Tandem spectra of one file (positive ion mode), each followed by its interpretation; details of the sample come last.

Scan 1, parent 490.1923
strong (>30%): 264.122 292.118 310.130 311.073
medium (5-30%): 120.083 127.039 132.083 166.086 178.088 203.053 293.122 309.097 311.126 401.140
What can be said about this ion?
Losses from the precursor: C6H12O6 to 310.130, C12H20O10 to 166.086. Fragments with one fitting formula: 127.039 C6H7O3+. RT = 34 s

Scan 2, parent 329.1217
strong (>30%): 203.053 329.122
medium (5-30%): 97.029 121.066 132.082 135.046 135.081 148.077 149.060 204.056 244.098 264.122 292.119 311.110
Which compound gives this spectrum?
Fragments with one fitting formula: 135.081 C9H11O+, 121.066 C8H9O+. RT = 42 s

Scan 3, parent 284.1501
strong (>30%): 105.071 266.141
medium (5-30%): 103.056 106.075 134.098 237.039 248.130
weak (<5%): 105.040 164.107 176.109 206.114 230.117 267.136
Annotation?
Composition C14H22NO5+; not identified further. A better scan would help confirm this. RT = 44 s

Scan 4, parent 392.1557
strong (>30%): 121.066 [C8H9O+] 149.060 [C9H9O2+]
medium (5-30%): 97.028 99.045 [C5H7O2+] 109.029 [C6H5O2+] 122.070 127.039 [C6H7O3+] 133.066 [C9H9O+] 145.048 150.062 177.056 [C10H9O3+] 229.087 [C14H13O3+] 389.181 390.182
What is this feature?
Tentatively Geniposidic acid, O=C(O)C1=COC(OC2OC(CO)C(O)C(O)C2O)C2C(CO)=CCC12 or a related isomer (C16H22O10, [M+NH4]+). (p = 0.53). RT = 48 s.
Ranked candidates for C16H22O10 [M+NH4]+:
  Geniposidic acid, O=C(O)C1=COC(OC2OC(CO)C(O)C(O)C2O)C2C(CO)=CCC12 0.15
  none of these 0.85

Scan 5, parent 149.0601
strong (>30%): 121.065 [C8H9O+ (loss of CO)]
medium (5-30%): 78.048 91.055 [C7H7+ (loss of C2H2O2)] 95.048 105.046 106.042 122.066
weak (<5%): 79.054 [C6H7+ (loss of C3H2O2)] 92.058 108.056
Identity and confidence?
Tentative composition C9H9O2+. (p = 0.84). RT = 49 s

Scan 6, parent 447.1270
strong (>30%): 173.058 [C9H10NaO2+] 188.060 235.058 [C10H12NaO5+]
medium (5-30%): 150.069 151.076 [C9H11O2+] 179.055 [C6H11O6+] 197.065 [C6H13O7+] 207.033 225.044 236.061
weak (<5%): 174.062 181.049 [C9H9O4+] 210.054 219.059
Annotation?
Tentative composition C20H24NaO10+. (p = 0.69). RT = 51 s

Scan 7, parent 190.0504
strong (>30%): 162.056 [C9H8NO2+ (loss of CO)]
medium (5-30%): 89.039 [C7H5+] 116.049 [C8H6N+ (loss of C2H2O3)] 144.045 [C9H6NO+ (loss of CH2O2)] 163.058
weak (<5%): 117.051 129.045
Which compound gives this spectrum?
[M+H]+ of C10H7NO3, probably Kynurenic acid, O=C(O)c1cc(=O)c2ccccc2[nH]1. (p = 0.79). RT = 79 s.
Ranked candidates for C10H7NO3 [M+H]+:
  Kynurenic acid, O=C(O)c1cc(=O)c2ccccc2[nH]1 0.79
  8-hydroxy-2-quinolinecarboxylic acid, O=C(O)c1ccc2cccc(O)c2n1 0.05
  none of these 0.16

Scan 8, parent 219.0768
strong (>30%): 128.050 [C9H6N+ (loss of C2H5NO3)] 132.044 [C8H6NO+ (loss of C3H5NO2)] 146.061 [C9H8NO+ (loss of C2H3NO2)]
medium (5-30%): 129.054 130.064 147.063 174.053
Which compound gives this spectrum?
Ion C11H11N2O3+, likely [M+H]+ of C11H10N2O3; structure open. (p = 0.86). RT = 83 s

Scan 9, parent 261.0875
strong (>30%): 170.061 [C11H8NO+ (loss of C2H5NO3)]
medium (5-30%): 136.062 142.065 [C10H8N+] 145.073 171.065 188.071 [C11H10NO2+ (loss of C2H3NO2)]
weak (<5%): 170.028
Best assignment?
[M+H]+ of C13H12N2O4; best candidate, uncertain: O=C(O)C1Cc2c([nH]c3ccccc23)C(C(=O)O)N1. (p = 0.59). RT = 90 s.
Ranked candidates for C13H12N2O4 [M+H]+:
  O=C(O)C1Cc2c([nH]c3ccccc23)C(C(=O)O)N1 0.59
  none of these 0.41

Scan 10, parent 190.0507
strong (>30%): 162.055 [C9H8NO2+ (loss of CO)]
medium (5-30%): 89.040 [C7H5+] 98.976 115.052 116.050 [C8H6N+ (loss of C2H2O3)] 142.067 144.044 [C9H6NO+ (loss of CH2O2)] 149.060 163.059 170.059
Which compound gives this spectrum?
[M+H]+ of C10H7NO3, probably Kynurenic acid, O=C(O)c1cc(=O)c2ccccc2[nH]1. (p = 0.77). RT = 91 s.
Ranked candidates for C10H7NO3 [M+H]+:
  Kynurenic acid, O=C(O)c1cc(=O)c2ccccc2[nH]1 0.77
  8-hydroxy-2-quinolinecarboxylic acid, O=C(O)c1ccc2cccc(O)c2n1 0.05
  none of these 0.18

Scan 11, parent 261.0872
strong (>30%): 170.060 [C11H8NO+ (loss of C2H5NO3)]
medium (5-30%): 142.065 [C10H8N+] 171.063 188.072
Annotation?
[M+H]+ of C13H12N2O4; best candidate, uncertain: O=C(O)C1Cc2c([nH]c3ccccc23)C(C(=O)O)N1. (p = 0.59). RT = 92 s.
Ranked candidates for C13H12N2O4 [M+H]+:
  O=C(O)C1Cc2c([nH]c3ccccc23)C(C(=O)O)N1 0.59
  none of these 0.41

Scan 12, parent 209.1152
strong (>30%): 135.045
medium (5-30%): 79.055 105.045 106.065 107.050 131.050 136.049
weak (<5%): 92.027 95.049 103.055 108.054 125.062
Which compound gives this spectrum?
No confident match or formula. RT = 173 s

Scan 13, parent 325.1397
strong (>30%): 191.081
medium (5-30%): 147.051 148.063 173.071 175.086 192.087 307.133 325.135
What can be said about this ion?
Tentative composition C15H21N2O6+. The call may need more than this one scan. RT = 194 s

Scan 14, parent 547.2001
strong (>30%): 547.199 [C22H36NaO14+ precursor]
medium (5-30%): 369.155 [C18H25O8+] 385.150 [C18H25O9+] 529.190 [C22H34NaO13+ (loss of H2O)]
weak (<5%): 127.039 [C6H7O3+] 203.056 [C8H11O6+] 311.148 [C14H24NaO6+] 335.109 367.136 [C16H24NaO8+] 386.152 387.161 530.190 531.209
What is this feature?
Tentative composition C22H36NaO14+. (p = 0.87). RT = 209 s

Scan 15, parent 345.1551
strong (>30%): 95.086 [C7H11+] 109.102 [C8H13+] 119.086 [C9H11+] 137.096 [C9H13O+]
medium (5-30%): 91.056 93.070 [C7H9+] 97.029 [C5H5O2+] 99.044 [C5H7O2+] 109.029 [C6H5O2+] 113.062 138.100 155.109 165.092 [C10H13O2+] 183.106
What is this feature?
Ion C16H25O8+, likely [M+H]+ of C16H24O8; structure open. (p = 0.71). RT = 224 s

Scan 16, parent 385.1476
strong (>30%): 385.146 [C16H26NaO9+ precursor]
medium (5-30%): 223.094 [C10H16NaO4+] 367.136 [C16H24NaO8+ (loss of H2O)]
weak (<5%): 107.085 [C8H11+] 131.084 135.044 [C8H7O2+] 163.076 [C10H11O2+] 177.089 [C9H14NaO2+] 257.068 269.081 275.085 368.138 383.171
What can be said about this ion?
Ion C16H26NaO9+, likely [M+Na]+ of C16H26O9; structure open. (p = 0.90). RT = 225 s.
Ranked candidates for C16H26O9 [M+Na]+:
  CC(O)(COC1OC(CO)C(O)C(O)C1O)C1=C(C(=O)O)CCCC1 0.22
  CC1=C(COC2OC(CO)C(O)C(O)C2O)C(C(CO)C(=O)O)CC1 0.05
  none of these 0.73

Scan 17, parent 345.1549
strong (>30%): 95.087 [C7H11+] 109.102 [C8H13+] 137.097 [C9H13O+]
medium (5-30%): 91.054 [C7H7+] 93.071 [C7H9+] 97.030 [C5H5O2+] 99.045 109.029 [C6H5O2+] 119.086 [C9H11+] 127.039 [C6H7O3+] 138.099 147.079 155.107 [C9H15O2+] 165.091 [C10H13O2+]
Annotation?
Ion C16H25O8+, likely [M+H]+ of C16H24O8; structure open. (p = 0.71). RT = 226 s

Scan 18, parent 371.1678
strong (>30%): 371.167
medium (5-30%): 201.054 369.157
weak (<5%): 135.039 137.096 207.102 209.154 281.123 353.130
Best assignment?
Tentative composition C16H28NaO8+. A better scan would help confirm this. RT = 239 s

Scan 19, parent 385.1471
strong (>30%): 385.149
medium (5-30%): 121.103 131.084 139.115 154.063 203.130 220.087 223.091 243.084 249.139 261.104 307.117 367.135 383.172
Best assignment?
Tentative composition C16H26NaO9+. A better scan would help confirm this. RT = 239 s

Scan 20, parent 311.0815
strong (>30%): 108.045 [C6H6NO+] 156.012 [C6H6NO2S+ (*S(=O)(=O)c1ccc(N)cc1)] 156.077 [C6H10N3O2+ (*Nc1cc(OC)nc(OC)n1)]
medium (5-30%): 92.050 [C6H6N+ (*c1ccc(N)cc1)] 154.062 [C6H8N3O2+ (*Nc1cc(OC)nc(OC)n1)] 155.069 157.080 173.059 218.023 [C6H8N3O4S+ (*S(=O)(=O)Nc1cc(OC)nc(OC)n1)] 245.104 [C12H13N4O2+ (loss of H2O2S)] 311.081 [C12H15N4O4S+ precursor]
weak (<5%): 127.051 141.054 230.079
What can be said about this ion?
[M+H]+ of C12H14N4O4S, probably Sulfadimethoxine, COc1cc(NS(=O)(=O)c2ccc(N)cc2)nc(OC)n1. (p = 0.79). RT = 262 s.
Ranked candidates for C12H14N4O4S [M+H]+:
  Sulfadimethoxine, COc1cc(NS(=O)(=O)c2ccc(N)cc2)nc(OC)n1 0.79
  sulphamoprine, COc1cc(OC)nc(NS(=O)(=O)c2ccc(N)cc2)n1 0.09
  Sulfadoxine, COc1ncnc(NS(=O)(=O)c2ccc(N)cc2)c1OC 0.05
  none of these 0.07

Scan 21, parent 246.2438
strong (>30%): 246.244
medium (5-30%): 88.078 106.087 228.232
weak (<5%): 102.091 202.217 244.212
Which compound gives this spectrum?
Composition C14H32NO2+; not identified further. A better scan would help confirm this. RT = 302 s

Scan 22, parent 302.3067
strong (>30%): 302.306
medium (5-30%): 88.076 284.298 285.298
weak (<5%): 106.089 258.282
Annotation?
Composition C18H40NO2+; not identified further. A better scan would help confirm this. RT = 384 s

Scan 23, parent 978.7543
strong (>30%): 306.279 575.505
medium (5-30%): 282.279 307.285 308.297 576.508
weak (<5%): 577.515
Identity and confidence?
Composition C57H105NO9P+; not identified further. RT = 523 s

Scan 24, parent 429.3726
strong (>30%): 165.091 [C10H13O2+]
medium (5-30%): 149.097 [C10H13O+] 166.095 177.093 191.109 205.121 219.138 [C14H19O2+] 429.375 [C29H49O2+ precursor]
weak (<5%): 135.080 137.095 163.114 164.083 173.134 233.157
What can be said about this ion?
Composition C29H49O2+; not identified further. A better scan would help confirm this. (p = 0.93). RT = 593 s.
Ranked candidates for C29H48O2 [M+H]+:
  C=C(C)CCCC(C)CCCC(C)CCCC1(C)CCc2c(C)c(O)c(C)c(C)c2O1 0.30
  C=C(C)C(CCC(C)CCCC(C)C)CCC1(C)CCc2c(C)c(O)c(C)c(C)c2O1 0.03
  none of these 0.67

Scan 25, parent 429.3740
strong (>30%): 165.091 [C10H13O2+]
medium (5-30%): 137.093 149.098 163.111 164.083 [C10H12O2+•] 166.095 175.113 177.094 191.106 [C12H15O2+] 201.130 205.122 219.139 [C14H19O2+] 429.370 [C29H49O2+ precursor]
weak (<5%): 303.239
Annotation?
Composition C29H49O2+; not identified further. Likely class: Prenol lipids. A better scan would help confirm this. (p = 0.96). RT = 597 s.
Ranked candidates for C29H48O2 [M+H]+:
  Cc1c(C)c2c(c(C)c1O)CCC(C)(C=CCC(C)CCCC(C)CCCC(C)C)O2 0.23
  none of these 0.77

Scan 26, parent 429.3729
strong (>30%): 165.092 [C10H13O2+]
medium (5-30%): 137.097 [C9H13O+] 149.096 [C10H13O+] 163.111 [C11H15O+] 164.083 [C10H12O2+•] 166.096 177.092 [C11H13O2+] 191.106 [C12H15O2+] 205.124 [C13H17O2+] 219.138 [C14H19O2+] 429.374 [C29H49O2+ precursor]
weak (<5%): 135.082 175.111 206.126
What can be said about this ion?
Ion C29H49O2+, likely [M+H]+ of C29H48O2; structure open. Likely class: Prenol lipids. (p = 0.74). RT = 628 s.
Ranked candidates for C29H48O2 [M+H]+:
  C=C(C)CCCC(C)CCCC(C)CCCC1(C)CCc2c(C)c(O)c(C)c(C)c2O1 0.30
  C=C(C)C(CCC(C)CCCC(C)C)CCC1(C)CCc2c(C)c(O)c(C)c(C)c2O1 0.03
  none of these 0.67

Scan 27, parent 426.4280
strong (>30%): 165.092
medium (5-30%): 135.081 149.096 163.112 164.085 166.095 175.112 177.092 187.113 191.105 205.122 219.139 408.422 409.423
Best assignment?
Fragments with one fitting formula: 163.112 C11H15O+, 135.081 C9H11O+. RT = 630 s

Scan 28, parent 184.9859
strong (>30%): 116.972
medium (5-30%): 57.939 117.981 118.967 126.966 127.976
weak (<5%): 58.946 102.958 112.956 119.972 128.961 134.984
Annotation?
Reads as inorganic or metal-containing ion. (p = 0.80). RT = 692 s

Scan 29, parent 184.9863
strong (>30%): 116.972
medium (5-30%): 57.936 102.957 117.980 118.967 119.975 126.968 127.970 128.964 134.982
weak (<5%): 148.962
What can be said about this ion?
Reads as inorganic or metal-containing ion. (p = 0.80). RT = 697 s

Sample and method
Source given for the study: food metagenome
Instrument: maXis
Preparation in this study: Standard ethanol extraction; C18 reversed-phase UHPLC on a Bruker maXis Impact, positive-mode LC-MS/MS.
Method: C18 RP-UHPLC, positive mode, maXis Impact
Extract: ethanol
Data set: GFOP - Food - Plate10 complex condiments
